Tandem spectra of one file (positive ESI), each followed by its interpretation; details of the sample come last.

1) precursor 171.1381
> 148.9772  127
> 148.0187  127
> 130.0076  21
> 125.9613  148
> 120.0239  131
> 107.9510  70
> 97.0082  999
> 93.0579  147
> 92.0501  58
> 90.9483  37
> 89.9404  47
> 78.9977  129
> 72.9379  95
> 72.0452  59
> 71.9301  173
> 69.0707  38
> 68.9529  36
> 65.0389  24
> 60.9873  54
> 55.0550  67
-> Likely formula C10H18O2 ([M+H]+, ion C10H19O2+). Much of the strong signal is not assigned to this ion. Observed at 363 s.

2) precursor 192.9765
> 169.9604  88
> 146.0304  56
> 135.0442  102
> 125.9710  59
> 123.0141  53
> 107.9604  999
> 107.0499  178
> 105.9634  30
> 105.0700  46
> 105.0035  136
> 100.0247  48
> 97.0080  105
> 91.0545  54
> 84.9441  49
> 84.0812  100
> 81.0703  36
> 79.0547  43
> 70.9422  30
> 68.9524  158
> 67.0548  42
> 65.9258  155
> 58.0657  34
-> No confident formula. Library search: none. Observed at 364 s.

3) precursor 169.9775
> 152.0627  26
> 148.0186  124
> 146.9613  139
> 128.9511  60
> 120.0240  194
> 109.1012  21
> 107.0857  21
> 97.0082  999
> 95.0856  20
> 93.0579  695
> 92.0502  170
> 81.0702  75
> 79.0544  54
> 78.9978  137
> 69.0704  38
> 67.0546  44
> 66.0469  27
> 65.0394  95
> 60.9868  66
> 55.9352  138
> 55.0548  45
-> No confident formula. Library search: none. Observed at 364 s.

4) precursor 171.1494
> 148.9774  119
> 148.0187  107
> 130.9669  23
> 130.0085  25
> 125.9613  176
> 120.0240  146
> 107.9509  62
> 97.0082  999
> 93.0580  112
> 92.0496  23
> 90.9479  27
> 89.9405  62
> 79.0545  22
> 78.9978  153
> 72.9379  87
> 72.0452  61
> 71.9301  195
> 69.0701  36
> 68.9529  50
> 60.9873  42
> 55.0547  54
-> Best ion formula, uncertain: C9H19N2O+. The call may need more than this one scan. Much of the strong signal is not assigned to this ion. Observed at 365 s.

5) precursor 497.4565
> 429.6568  53
> 346.1064  54
> 323.8724  53
> 311.3024  51
> 207.0712  48
> 182.0454  52
> 147.0653  50 <C6H11O4+>
> 129.0546  101 <C6H9O3+>
> 111.0443  63 <C6H7O2+>
> 101.0598  314 <C5H9O2+>
> 91.8591  91
> 85.1013  264 <C6H13+>
> 83.0494  124 <C5H7O+>
> 80.0042  50
> 71.0863  515 <C5H11+>
> 60.8907  38
> 59.0497  98 <C3H7O+>
> 57.0707  999 <C4H9+>
> 55.0551  408 <C4H7+>
> 53.0027  79 <C3HO+>
-> Best ion formula, uncertain: C31H61O4+. Likely class: Fatty Acyls. Observed at 365 s.

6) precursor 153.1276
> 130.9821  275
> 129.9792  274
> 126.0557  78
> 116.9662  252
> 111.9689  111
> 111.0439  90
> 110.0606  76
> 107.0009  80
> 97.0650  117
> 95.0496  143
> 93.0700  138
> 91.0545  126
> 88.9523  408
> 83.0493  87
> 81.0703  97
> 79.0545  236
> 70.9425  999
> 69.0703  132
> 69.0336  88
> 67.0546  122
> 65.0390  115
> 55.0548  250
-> Likely formula C10H16O ([M+H]+, ion C10H17O+). Much of the strong signal is not assigned to this ion. Observed at 365 s.

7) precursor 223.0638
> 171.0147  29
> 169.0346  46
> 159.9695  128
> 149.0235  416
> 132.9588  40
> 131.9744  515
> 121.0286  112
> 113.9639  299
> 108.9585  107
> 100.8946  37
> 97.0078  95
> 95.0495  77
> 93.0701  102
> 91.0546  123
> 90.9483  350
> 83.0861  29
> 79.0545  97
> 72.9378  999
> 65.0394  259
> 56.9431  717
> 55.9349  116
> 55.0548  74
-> Likely iron adduct ion: FeC8H15N4+. Observed at 366 s.

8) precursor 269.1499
> 269.1500  335 <C13H21N2O4+ (precursor)>
> 183.1131  398 <C9H15N2O2+>
> 138.0918  51 <C8H12NO+>
> 105.0697  82 <C8H9+>
> 95.0857  237 <C7H11+>
> 93.0701  74 <C7H9+>
> 91.0546  83 <C7H7+>
> 87.0443  260 <C4H7O2+>
> 86.0971  54 <C5H12N+>
> 85.1016  54 <C6H13+>
> 83.0611  999 <C4H7N2+>
> 81.0704  134 <C6H9+>
> 79.0545  96 <C6H7+>
> 69.0703  129 <C5H9+>
> 67.0547  117 <C5H7+>
> 57.0703  79 <C4H9+>
> 56.0500  81 <C3H6N+>
> 55.0571  49
> 55.0547  280 <C4H7+>
> 53.0392  47 <C4H5+>
-> Best ion formula, uncertain: C13H21N2O4+. The call may need more than this one scan. Observed at 367 s.

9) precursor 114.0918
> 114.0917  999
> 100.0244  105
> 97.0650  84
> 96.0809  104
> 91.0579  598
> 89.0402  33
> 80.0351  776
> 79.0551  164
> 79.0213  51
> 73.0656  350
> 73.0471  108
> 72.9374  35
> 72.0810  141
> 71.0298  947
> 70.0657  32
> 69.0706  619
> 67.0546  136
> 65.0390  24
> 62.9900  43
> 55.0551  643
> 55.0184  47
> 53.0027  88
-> Ion formula C6H12NO+; adduct and structure open. Observed at 367 s.

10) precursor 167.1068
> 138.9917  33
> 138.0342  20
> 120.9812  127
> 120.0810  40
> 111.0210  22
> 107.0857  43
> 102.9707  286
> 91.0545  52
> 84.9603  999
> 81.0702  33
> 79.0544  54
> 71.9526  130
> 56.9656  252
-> Best ion formula, uncertain: C10H15O2+. The call may need more than this one scan. Much of the strong signal is not assigned to this ion. Observed at 367 s.

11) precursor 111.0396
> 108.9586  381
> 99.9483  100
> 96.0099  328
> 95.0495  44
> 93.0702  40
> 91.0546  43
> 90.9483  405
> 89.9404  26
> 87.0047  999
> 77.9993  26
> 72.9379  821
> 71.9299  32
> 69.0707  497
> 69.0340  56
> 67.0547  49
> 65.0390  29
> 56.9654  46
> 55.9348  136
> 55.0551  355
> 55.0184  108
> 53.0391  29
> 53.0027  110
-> No confident formula. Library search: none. Observed at 368 s.

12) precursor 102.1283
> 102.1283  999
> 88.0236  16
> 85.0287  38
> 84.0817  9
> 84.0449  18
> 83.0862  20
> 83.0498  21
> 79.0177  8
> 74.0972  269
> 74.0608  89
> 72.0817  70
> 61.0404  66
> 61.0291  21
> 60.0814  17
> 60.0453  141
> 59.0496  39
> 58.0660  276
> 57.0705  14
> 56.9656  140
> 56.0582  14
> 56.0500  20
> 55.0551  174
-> Losses from the precursor: C2H4 to 74.0972. No confident formula. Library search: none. Observed at 368 s.

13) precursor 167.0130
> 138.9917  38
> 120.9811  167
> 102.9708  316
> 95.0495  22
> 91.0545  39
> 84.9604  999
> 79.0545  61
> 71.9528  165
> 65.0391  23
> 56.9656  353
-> Likely calcium adduct ion: CaC5H7N2O2+. Observed at 373 s.

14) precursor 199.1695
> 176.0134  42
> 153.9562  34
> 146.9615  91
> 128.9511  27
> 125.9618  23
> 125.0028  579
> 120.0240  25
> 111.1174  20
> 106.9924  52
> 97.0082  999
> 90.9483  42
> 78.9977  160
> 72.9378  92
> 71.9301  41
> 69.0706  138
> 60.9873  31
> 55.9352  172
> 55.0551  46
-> Best ion formula, uncertain: C12H23O2+. The call may need more than this one scan. Much of the strong signal is not assigned to this ion. Observed at 374 s.

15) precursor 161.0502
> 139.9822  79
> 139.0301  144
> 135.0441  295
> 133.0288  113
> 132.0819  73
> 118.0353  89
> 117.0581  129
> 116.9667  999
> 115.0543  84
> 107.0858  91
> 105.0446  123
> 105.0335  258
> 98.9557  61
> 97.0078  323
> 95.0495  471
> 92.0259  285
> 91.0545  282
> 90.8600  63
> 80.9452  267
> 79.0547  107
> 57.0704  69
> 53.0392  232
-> No confident formula. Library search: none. Observed at 375 s.

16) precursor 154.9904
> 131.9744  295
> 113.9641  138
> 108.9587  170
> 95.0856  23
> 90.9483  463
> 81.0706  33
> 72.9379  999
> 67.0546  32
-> Reads as inorganic or metal-containing ion. Observed at 378 s.

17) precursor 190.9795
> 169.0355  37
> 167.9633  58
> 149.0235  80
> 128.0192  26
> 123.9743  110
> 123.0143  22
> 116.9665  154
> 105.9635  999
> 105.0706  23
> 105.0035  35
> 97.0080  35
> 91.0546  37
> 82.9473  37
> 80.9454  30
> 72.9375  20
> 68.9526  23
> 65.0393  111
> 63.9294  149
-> Likely calcium adduct ion: CaC3H7N2O3S+. Observed at 379 s.

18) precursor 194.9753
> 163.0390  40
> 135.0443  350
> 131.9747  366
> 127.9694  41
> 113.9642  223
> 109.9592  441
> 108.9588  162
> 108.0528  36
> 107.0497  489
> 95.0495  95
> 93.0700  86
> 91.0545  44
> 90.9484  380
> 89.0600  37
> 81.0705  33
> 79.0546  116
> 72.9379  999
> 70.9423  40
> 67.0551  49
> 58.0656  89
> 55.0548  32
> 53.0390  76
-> No confident formula. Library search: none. Observed at 382 s.

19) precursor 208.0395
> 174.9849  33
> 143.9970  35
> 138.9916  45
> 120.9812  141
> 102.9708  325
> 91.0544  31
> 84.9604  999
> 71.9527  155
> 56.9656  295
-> Reads as inorganic or metal-containing ion. Observed at 383 s.

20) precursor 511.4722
> 218.0861  71
> 195.8241  71
> 164.9494  63
> 129.0554  118 <C6H9O3+>
> 111.0444  82 <C6H7O2+>
> 101.0598  132 <C5H9O2+>
> 97.9839  65
> 85.1015  114 <C6H13+>
> 83.0494  96 <C5H7O+>
> 71.0858  397 <C5H11+>
> 57.0707  999 <C4H9+>
> 55.0547  393 <C4H7+>
> 53.0028  107 <C3HO+>
-> Best ion formula, uncertain: C32H63O4+. Observed at 383 s.

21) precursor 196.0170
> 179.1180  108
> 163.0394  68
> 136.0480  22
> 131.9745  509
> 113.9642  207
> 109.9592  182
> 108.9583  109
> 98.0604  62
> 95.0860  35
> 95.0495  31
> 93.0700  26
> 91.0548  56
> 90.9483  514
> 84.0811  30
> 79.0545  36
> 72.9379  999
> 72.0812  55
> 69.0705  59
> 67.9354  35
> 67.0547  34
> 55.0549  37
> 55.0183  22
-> Reads as inorganic or metal-containing ion. Observed at 387 s.

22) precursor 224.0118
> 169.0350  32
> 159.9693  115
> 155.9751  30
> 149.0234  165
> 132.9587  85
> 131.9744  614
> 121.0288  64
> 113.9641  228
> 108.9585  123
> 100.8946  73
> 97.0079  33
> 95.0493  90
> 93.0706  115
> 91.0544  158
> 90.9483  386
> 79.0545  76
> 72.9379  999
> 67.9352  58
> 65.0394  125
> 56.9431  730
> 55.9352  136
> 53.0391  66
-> Reads as inorganic or metal-containing ion. Observed at 388 s.

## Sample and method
Acquired on: Thermo-Fisher Q-Orbitrap MS/MS
Preparation in this study: UHPLC-Q-Exactive Orbitrap MS/MS of Chinese medicine extracts.
Dataset: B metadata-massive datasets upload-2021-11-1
